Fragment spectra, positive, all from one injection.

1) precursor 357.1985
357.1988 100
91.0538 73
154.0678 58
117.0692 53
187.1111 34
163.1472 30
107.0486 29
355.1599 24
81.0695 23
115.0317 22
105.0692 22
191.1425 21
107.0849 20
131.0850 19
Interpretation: Formula candidates: C21H29N2OS+, score 0.60. Top candidate: [M+H]+ of C21H28N2OS. If C21H29N2OS+: main product ions: 191.1425 C13H19O+, 187.1111 C13H15O+, 163.1472 C12H19+, 154.0678 C8H12NS+, 131.0850 C10H11+, 117.0692 C9H9+, 115.0317 C4H7N2S+, 107.0849 C8H11+, 107.0486 C7H7O+, 105.0692 C8H9+, 91.0538 C7H7+, 81.0695 C6H9+. It comes off at 638 s.

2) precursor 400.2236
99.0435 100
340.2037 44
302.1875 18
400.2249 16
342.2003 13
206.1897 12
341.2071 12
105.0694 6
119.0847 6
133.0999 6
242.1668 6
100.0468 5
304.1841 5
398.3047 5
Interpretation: By mass alone: 133.0999 C10H13+, 119.0847 C9H11+, 105.0694 C8H9+. It comes off at 638 s.

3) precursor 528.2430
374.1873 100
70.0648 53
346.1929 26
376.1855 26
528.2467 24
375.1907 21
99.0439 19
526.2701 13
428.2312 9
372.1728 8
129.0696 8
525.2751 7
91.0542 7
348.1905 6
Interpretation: By mass alone: 129.0696 C10H9+, 99.0439 C5H7O2+, 91.0542 C7H7+, 70.0648 C4H8N+. Often a marker: 70.0648 (proline immonium); isomers are possible. It comes off at 640 s.

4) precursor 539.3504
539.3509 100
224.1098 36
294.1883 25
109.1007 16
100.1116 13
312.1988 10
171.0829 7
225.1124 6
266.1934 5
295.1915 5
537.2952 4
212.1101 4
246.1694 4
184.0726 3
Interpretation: By mass alone: 109.1007 C8H13+, 100.1116 C6H14N+. Formula candidates: C29H51N2O5S+, score 0.39. It comes off at 640 s.

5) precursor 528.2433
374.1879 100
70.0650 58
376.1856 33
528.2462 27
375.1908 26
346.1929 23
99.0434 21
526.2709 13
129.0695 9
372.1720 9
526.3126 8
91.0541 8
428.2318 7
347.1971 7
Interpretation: By mass alone: 129.0695 C10H9+, 91.0541 C7H7+, 70.0650 C4H8N+. Often a marker: 70.0650 (proline immonium); isomers are possible. It comes off at 641 s.

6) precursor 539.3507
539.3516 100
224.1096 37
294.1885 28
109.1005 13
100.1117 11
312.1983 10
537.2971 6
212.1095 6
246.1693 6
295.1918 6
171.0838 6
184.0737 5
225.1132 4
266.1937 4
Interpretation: By mass alone: 109.1005 C8H13+, 100.1117 C6H14N+. Formula candidates: C29H51N2O5S+, score 0.42. It comes off at 641 s.

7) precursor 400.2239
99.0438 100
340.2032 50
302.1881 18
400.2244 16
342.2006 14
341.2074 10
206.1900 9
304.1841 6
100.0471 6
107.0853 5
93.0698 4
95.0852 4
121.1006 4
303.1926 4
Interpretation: Losses from the precursor: C2H4O2 to 340.2032. By mass alone: 99.0438 C5H7O2+. It comes off at 641 s.

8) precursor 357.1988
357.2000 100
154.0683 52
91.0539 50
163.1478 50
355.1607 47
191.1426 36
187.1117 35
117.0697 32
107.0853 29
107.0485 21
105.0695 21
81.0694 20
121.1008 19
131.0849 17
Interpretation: By mass alone: 163.1478 C12H19+, 131.0849 C10H11+, 121.1008 C9H13+, 117.0697 C9H9+, 107.0853 C8H11+, 105.0695 C8H9+, 91.0539 C7H7+, 81.0694 C6H9+. Often a marker: 91.0539 (benzyl or tropylium); isomers are possible. Formula candidates: C21H29N2OS+, score 0.43. It comes off at 643 s.

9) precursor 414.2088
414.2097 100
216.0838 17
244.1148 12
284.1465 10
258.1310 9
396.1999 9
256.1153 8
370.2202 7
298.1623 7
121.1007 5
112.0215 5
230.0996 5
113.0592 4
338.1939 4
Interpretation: Formula candidates: C24H32NO3S+, score 0.90. Top candidate: [M+H]+ of C24H31NO3S. If C24H32NO3S+: fragment formulas: 396.1999 C24H30NO2S+, 370.2202 C23H32NOS+, 338.1939 C22H28NS+, 298.1623 C19H24NS+, 284.1465 C18H22NS+, 258.1310 C16H20NS+, 256.1153 C16H18NS+, 244.1148 C15H18NS+, 230.0996 C14H16NS+, 216.0838 C13H14NS+, 121.1007 C9H13+, 113.0592 C6H9O2+, 112.0215 C5H6NS+. It comes off at 644 s.

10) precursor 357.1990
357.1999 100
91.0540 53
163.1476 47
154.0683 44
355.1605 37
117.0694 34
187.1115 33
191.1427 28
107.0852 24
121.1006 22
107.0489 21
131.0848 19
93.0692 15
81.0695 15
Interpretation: Formula candidates: C21H29N2OS+, score 0.59. Top candidate: [M+H]+ of C21H28N2OS. If C21H29N2OS+: fragments: 191.1427 C13H19O+, 187.1115 C13H15O+, 163.1476 C12H19+, 154.0683 C8H12NS+, 131.0848 C10H11+, 121.1006 C9H13+, 117.0694 C9H9+, 107.0852 C8H11+, 107.0489 C7H7O+, 93.0692 C7H9+, 91.0540 C7H7+, 81.0695 C6H9+. It comes off at 645 s.

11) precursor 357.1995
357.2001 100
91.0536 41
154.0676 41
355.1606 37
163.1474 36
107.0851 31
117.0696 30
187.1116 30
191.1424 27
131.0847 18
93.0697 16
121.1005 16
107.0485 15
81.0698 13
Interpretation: By mass alone: 163.1474 C12H19+, 131.0847 C10H11+, 121.1005 C9H13+, 117.0696 C9H9+, 107.0851 C8H11+, 93.0697 C7H9+, 91.0536 C7H7+, 81.0698 C6H9+. Often a marker: 91.0536 (benzyl or tropylium); isomers are possible. It comes off at 646 s.

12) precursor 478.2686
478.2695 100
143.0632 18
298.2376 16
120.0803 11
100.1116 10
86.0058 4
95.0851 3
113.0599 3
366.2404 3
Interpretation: By mass alone: 120.0803 C8H10N+, 113.0599 C6H9O2+, 100.1116 C6H14N+, 95.0851 C7H11+. Often a marker: 120.0803 (phenylalanine immonium); isomers are possible. It comes off at 647 s.

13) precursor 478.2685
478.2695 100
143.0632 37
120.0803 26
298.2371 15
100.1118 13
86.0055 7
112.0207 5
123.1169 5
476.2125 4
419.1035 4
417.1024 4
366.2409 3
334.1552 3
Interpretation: By mass alone: 123.1169 C9H15+, 120.0803 C8H10N+, 100.1118 C6H14N+. Often a marker: 120.0803 (phenylalanine immonium); isomers are possible. It comes off at 648 s.

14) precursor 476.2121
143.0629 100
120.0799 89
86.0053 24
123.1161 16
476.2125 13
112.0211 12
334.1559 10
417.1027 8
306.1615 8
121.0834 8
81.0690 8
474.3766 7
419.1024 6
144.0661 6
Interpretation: By mass alone: 123.1161 C9H15+, 120.0799 C8H10N+, 81.0690 C6H9+. Often a marker: 120.0799 (phenylalanine immonium); isomers are possible. It comes off at 653 s.

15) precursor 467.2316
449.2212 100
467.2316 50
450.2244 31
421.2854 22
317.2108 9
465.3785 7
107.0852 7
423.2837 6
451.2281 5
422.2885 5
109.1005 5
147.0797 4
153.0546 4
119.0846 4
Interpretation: Losses from the precursor: H2O to 449.2212. By mass alone: 107.0852 C8H11+. Formula candidates: C21H39O9S+, score 0.11. It comes off at 653 s.

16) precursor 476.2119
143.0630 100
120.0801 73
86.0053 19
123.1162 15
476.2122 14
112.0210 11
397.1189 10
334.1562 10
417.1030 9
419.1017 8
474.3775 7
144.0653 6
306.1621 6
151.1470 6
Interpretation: By mass alone: 151.1470 C11H19+, 123.1162 C9H15+, 120.0801 C8H10N+. Often a marker: 120.0801 (phenylalanine immonium); isomers are possible. It comes off at 655 s.

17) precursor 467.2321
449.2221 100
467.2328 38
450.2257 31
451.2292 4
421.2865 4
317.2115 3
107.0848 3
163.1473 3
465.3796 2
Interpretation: Losses from the precursor: H2O to 449.2221. Formula candidates: C21H41O7P2+, score 0.50. Top candidate: [M+H]+ of C21H40O7P2. It comes off at 656 s.

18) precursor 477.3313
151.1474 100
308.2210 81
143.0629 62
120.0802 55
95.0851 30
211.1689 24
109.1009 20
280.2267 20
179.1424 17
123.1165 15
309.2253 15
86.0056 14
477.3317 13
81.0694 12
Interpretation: By mass alone: 151.1474 C11H19+, 123.1165 C9H15+, 120.0802 C8H10N+, 109.1009 C8H13+, 95.0851 C7H11+, 81.0694 C6H9+. Often a marker: 120.0802 (phenylalanine immonium); isomers are possible. It comes off at 660 s.

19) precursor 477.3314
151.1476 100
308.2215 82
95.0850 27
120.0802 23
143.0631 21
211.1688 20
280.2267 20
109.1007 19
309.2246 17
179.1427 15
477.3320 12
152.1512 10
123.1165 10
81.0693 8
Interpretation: By mass alone: 151.1476 C11H19+, 123.1165 C9H15+, 120.0802 C8H10N+, 109.1007 C8H13+, 95.0850 C7H11+, 81.0693 C6H9+. Often a marker: 120.0802 (phenylalanine immonium); isomers are possible. Formula candidates: C27H45N2O5+, score 0.48. It comes off at 662 s.

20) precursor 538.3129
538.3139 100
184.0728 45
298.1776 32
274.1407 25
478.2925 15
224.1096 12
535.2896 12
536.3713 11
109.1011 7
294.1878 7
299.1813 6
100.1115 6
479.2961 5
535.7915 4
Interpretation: Losses from the precursor: C2H4O2 to 478.2925. By mass alone: 109.1011 C8H13+, 100.1115 C6H14N+. It comes off at 662 s.

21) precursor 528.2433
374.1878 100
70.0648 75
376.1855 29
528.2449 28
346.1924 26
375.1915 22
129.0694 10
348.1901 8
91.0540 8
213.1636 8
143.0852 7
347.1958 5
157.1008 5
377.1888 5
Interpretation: By mass alone: 157.1008 C12H13+, 143.0852 C11H11+, 129.0694 C10H9+, 91.0540 C7H7+, 70.0648 C4H8N+. Often a marker: 70.0648 (proline immonium); isomers are possible. It comes off at 667 s.

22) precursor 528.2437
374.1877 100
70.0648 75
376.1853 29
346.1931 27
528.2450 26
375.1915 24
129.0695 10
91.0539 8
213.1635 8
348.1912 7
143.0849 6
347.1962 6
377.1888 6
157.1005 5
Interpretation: By mass alone: 143.0849 C11H11+, 129.0695 C10H9+, 91.0539 C7H7+, 70.0648 C4H8N+. Often a marker: 70.0648 (proline immonium); isomers are possible. It comes off at 668 s.

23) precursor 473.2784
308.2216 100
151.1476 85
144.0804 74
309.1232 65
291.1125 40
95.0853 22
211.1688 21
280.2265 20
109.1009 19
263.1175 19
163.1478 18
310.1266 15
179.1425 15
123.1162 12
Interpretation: Formula candidates: C30H37N2O3+, score 0.60; C22H41N4O5S+, score 0.14. Top candidate: [M+H]+ of C30H36N2O3. If C30H37N2O3+: peaks explained: 309.1232 C18H17N2O3+, 308.2216 C18H30NO3+, 291.1125 C18H15N2O2+, 280.2265 C17H30NO2+, 263.1175 C17H15N2O+, 211.1688 C13H23O2+, 179.1425 C12H19O+, 163.1478 C12H19+, 151.1476 C11H19+, 144.0804 C10H10N+, 123.1162 C9H15+, 109.1009 C8H13+, 95.0853 C7H11+. It comes off at 671 s.

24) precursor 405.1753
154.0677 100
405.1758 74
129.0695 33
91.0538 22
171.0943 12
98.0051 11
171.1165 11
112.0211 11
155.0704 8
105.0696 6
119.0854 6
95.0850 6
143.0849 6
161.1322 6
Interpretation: By mass alone: 171.1165 C13H15+, 161.1322 C12H17+, 143.0849 C11H11+, 129.0695 C10H9+, 119.0854 C9H11+, 105.0696 C8H9+, 95.0850 C7H11+, 91.0538 C7H7+. Often a marker: 91.0538 (benzyl or tropylium); isomers are possible. It comes off at 671 s.

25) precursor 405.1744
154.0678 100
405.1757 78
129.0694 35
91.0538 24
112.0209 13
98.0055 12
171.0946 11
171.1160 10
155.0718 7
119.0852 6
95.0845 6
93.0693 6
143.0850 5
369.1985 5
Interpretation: By mass alone: 171.1160 C13H15+, 143.0850 C11H11+, 129.0694 C10H9+, 119.0852 C9H11+, 95.0845 C7H11+, 93.0693 C7H9+, 91.0538 C7H7+. Often a marker: 91.0538 (benzyl or tropylium); isomers are possible. Formula candidates: C23H25N4OS+, score 0.19. It comes off at 672 s.

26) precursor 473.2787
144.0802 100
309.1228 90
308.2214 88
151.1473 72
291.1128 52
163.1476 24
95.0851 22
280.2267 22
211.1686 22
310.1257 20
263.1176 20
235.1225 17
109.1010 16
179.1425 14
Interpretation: Formula candidates: C30H37N2O3+, score 0.62; C22H41N4O5S+, score 0.13. Top candidate: [M+H]+ of C30H36N2O3. If C30H37N2O3+: peaks explained: 309.1228 C18H17N2O3+, 308.2214 C18H30NO3+, 291.1128 C18H15N2O2+, 280.2267 C17H30NO2+, 263.1176 C17H15N2O+, 235.1225 C16H15N2+, 211.1686 C13H23O2+, 179.1425 C12H19O+, 163.1476 C12H19+, 151.1473 C11H19+, 144.0802 C10H10N+, 109.1010 C8H13+, 95.0851 C7H11+. It comes off at 674 s.

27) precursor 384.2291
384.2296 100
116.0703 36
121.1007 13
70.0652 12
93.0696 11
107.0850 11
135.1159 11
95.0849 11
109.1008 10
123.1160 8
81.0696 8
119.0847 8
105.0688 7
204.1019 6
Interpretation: By mass alone: 135.1159 C10H15+, 123.1160 C9H15+, 121.1007 C9H13+, 119.0847 C9H11+, 116.0703 C5H10NO2+, 109.1008 C8H13+, 107.0850 C8H11+, 105.0688 C8H9+, 95.0849 C7H11+, 93.0696 C7H9+, 81.0696 C6H9+, 70.0652 C4H8N+. Often a marker: 70.0652 (proline immonium); isomers are possible. Formula candidates: C20H35NO4P+, score 0.41; C22H30N3O3+, score 0.08. It comes off at 677 s.

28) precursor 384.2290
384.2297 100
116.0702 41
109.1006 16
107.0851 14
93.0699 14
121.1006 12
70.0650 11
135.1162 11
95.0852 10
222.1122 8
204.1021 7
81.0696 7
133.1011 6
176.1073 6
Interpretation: By mass alone: 135.1162 C10H15+, 133.1011 C10H13+, 121.1006 C9H13+, 116.0702 C5H10NO2+, 109.1006 C8H13+, 107.0851 C8H11+, 95.0852 C7H11+, 93.0699 C7H9+, 81.0696 C6H9+, 70.0650 C4H8N+. Often a marker: 70.0650 (proline immonium); isomers are possible. Formula candidates: C20H35NO4P+, score 0.28; C22H30N3O3+, score 0.09. It comes off at 679 s.

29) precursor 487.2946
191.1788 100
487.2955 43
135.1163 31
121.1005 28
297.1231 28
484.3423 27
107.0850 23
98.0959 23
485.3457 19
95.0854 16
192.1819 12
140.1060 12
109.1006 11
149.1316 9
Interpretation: By mass alone: 149.1316 C11H17+, 135.1163 C10H15+, 121.1005 C9H13+, 109.1006 C8H13+, 107.0850 C8H11+, 98.0959 C6H12N+, 95.0854 C7H11+. Formula candidates: C31H39N2O3+, score 0.21. It comes off at 679 s.

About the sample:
Species: Dendrilla (sponge)
Study design: Marine sponges of many genera from several tropical locations were profiled by LC-MS/MS to study bromotyrosine alkaloids and their link to the microbiome. The design is observational, comparing sponge genera, with technical replicate injections per specimen.
Method: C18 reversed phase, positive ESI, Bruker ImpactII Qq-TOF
Material: frozen sponge tissue
Setting: Solomon Islands
Extract: dichloromethane-methanol (1:1)
Title: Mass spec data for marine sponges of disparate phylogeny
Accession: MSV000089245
